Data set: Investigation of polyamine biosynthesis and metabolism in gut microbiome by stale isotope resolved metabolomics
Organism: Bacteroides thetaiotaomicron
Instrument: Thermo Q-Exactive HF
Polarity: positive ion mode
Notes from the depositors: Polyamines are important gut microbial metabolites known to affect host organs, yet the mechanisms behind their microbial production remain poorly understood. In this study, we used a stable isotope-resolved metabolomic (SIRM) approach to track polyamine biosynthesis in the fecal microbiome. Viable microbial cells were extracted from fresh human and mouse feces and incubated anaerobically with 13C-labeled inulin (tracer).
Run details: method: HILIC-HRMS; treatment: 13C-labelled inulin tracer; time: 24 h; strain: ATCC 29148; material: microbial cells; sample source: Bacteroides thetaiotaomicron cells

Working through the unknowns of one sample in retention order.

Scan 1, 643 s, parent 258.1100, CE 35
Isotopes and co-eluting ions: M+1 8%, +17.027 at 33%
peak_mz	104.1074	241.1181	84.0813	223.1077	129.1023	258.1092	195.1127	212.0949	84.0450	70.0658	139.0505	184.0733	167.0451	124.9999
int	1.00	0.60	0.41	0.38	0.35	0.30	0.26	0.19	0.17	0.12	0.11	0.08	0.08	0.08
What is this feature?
Composition C8H21NO6P+; not identified further.

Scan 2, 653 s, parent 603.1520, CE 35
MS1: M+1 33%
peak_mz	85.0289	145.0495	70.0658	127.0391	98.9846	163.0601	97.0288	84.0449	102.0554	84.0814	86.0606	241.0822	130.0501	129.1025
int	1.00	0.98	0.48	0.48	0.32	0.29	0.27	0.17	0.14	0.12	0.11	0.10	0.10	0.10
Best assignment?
Low-mass fragments fit 127.0391 C6H7O3+, 97.0288 C5H5O2+, 85.0289 C4H5O2+, 84.0449 C4H6NO+, 70.0658 C4H8N+. Possible markers: 84.0449 (glutamate or glutamine fragment), 70.0658 (proline immonium). Candidate ion formulas, none certain: C20H31N2O19+ (91% of fragment height). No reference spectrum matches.

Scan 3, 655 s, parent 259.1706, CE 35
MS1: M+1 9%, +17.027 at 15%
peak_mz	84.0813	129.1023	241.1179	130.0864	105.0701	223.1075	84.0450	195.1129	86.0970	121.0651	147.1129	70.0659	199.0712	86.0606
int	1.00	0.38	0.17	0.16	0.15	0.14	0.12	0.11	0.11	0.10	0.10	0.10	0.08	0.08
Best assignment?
Low-mass fragments fit 121.0651 C8H9O+, 105.0701 C8H9+, 86.0970 C5H12N+, 84.0813 C5H10N+. Possible markers: 84.0813 (lysine or pipecolate immonium). No confident formula. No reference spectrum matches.

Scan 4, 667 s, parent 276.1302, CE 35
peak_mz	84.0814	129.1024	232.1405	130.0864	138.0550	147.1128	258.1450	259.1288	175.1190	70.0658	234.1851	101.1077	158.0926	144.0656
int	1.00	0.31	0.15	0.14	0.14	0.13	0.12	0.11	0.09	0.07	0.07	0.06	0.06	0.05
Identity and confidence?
Low-mass fragments fit 158.0926 C6H12N3O2+, 147.1128 C6H15N2O2+, 138.0550 C7H8NO2+, 130.0864 C6H12NO2+, 129.1024 C6H13N2O+. Candidate ion formulas, none certain: C9H18N5O5+ (84% of fragment height). The first would be C9H17N5O5 as [M+H]+. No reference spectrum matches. The spectrum may be mixed.

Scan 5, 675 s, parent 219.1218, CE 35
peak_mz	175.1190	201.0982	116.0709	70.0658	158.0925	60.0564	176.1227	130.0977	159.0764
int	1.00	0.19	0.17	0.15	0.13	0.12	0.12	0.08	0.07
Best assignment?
Low-mass fragments fit 159.0764 C6H11N2O3+, 158.0925 C6H12N3O2+, 130.0977 C5H12N3O+, 70.0658 C4H8N+. Possible markers: 70.0658 (proline immonium). No confident formula. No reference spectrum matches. The spectrum may be mixed.

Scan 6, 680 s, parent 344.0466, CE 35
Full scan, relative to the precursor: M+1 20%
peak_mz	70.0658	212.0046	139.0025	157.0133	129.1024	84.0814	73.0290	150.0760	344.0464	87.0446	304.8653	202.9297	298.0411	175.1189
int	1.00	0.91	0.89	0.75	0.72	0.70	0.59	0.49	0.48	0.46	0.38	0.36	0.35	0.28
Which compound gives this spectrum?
Neutral losses: CH2O2 to 298.0411, C5H8O4 to 212.0046. Low-mass fragments fit 129.1024 C6H13N2O+, 87.0446 C4H7O2+, 84.0814 C5H10N+, 73.0290 C3H5O2+, 70.0658 C4H8N+. Possible markers: 84.0814 (lysine or pipecolate immonium), 70.0658 (proline immonium). Candidate ion formulas, none certain: C10H18NO8S2+ (73% of fragment height). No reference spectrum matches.

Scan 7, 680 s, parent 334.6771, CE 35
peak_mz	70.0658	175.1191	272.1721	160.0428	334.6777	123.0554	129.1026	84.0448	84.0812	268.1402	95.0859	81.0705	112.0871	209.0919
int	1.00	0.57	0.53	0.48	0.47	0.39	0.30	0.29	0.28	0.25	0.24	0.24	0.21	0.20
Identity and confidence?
Low-mass fragments fit 129.1026 C6H13N2O+, 123.0554 C6H7N2O+, 95.0859 C7H11+, 84.0812 C5H10N+, 84.0448 C4H6NO+. Possible markers: 84.0812 (lysine or pipecolate immonium), 84.0448 (glutamate or glutamine fragment). No confident formula. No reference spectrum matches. The spectrum may be mixed.

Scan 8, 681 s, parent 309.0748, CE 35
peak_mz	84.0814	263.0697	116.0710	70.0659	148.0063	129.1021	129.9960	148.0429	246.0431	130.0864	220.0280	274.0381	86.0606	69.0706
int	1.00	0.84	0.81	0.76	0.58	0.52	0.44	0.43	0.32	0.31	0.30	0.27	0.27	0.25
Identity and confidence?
Neutral losses: H2O + NH3 to 274.0381, CH2O2 to 263.0697. Low-mass fragments fit 130.0864 C6H12NO2+, 129.1021 C6H13N2O+, 116.0710 C5H10NO2+, 86.0606 C4H8NO+, 84.0814 C5H10N+. Possible markers: 84.0814 (lysine or pipecolate immonium). Candidate ion formulas, none certain: C10H17N2O7S+ (89% of fragment height); C13H14ClN4O3+ (69% of fragment height). The first would be C10H16N2O7S as [M+H]+. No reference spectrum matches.

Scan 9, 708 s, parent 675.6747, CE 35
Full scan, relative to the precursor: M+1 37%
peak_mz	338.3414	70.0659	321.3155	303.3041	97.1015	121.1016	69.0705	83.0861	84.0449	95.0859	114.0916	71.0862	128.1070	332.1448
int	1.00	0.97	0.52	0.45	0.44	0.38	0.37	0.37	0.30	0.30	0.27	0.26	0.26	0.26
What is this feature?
The ion at 338.3414 would be the monomer if this is a proton-bound dimer. Low-mass fragments fit 121.1016 C9H13+, 97.1015 C7H13+, 84.0449 C4H6NO+, 83.0861 C6H11+, 69.0705 C5H9+. Possible markers: 84.0449 (glutamate or glutamine fragment). No confident formula. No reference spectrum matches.

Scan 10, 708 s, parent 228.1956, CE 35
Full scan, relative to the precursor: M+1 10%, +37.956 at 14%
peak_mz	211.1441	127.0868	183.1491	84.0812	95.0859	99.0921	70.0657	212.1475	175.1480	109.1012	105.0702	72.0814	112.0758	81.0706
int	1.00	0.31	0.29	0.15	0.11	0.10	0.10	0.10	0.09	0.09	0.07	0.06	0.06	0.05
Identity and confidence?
Best ion formula, uncertain: C13H26NO2+. Much of the strong signal is not assigned to this ion.

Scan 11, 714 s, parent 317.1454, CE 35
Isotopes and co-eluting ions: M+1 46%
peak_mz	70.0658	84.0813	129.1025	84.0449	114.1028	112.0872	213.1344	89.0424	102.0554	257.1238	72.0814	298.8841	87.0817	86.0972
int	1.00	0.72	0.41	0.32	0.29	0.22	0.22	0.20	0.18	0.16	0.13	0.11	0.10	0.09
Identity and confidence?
Low-mass fragments fit 129.1025 C6H13N2O+, 114.1028 C5H12N3+, 84.0813 C5H10N+, 84.0449 C4H6NO+, 70.0658 C4H8N+. Possible markers: 84.0813 (lysine or pipecolate immonium), 84.0449 (glutamate or glutamine fragment), 70.0658 (proline immonium). No confident formula. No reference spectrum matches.

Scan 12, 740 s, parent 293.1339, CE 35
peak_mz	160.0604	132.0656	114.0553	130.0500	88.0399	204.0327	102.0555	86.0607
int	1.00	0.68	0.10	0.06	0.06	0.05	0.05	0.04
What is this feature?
Low-mass fragments fit 132.0656 C5H10NO3+, 130.0500 C5H8NO3+, 114.0553 C5H8NO2+, 102.0555 C4H8NO2+, 88.0399 C3H6NO2+. No confident formula. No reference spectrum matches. The spectrum may be mixed.

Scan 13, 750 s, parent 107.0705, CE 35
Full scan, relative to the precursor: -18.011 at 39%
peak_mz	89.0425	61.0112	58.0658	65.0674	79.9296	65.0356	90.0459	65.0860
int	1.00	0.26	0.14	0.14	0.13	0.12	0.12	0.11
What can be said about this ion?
Best ion formula, uncertain: C4H11O3+. Possibly formed in the source. Much of the strong signal is not assigned to this ion.

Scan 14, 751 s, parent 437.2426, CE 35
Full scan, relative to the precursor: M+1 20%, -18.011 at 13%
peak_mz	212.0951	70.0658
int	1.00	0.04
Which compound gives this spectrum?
Candidate ion formulas, none certain: C18H37N4O6S+ (63% of fragment height). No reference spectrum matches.

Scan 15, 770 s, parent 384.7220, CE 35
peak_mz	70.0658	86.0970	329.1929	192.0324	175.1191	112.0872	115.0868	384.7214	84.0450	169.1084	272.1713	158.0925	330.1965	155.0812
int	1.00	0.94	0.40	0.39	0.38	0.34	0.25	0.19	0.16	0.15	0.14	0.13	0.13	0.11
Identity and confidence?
Low-mass fragments fit 115.0868 C5H11N2O+, 112.0872 C5H10N3+, 86.0970 C5H12N+, 84.0450 C4H6NO+, 70.0658 C4H8N+. Possible markers: 86.0970 (leucine or isoleucine immonium), 84.0450 (glutamate or glutamine fragment), 70.0658 (proline immonium). No confident formula. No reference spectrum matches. The spectrum may be mixed.
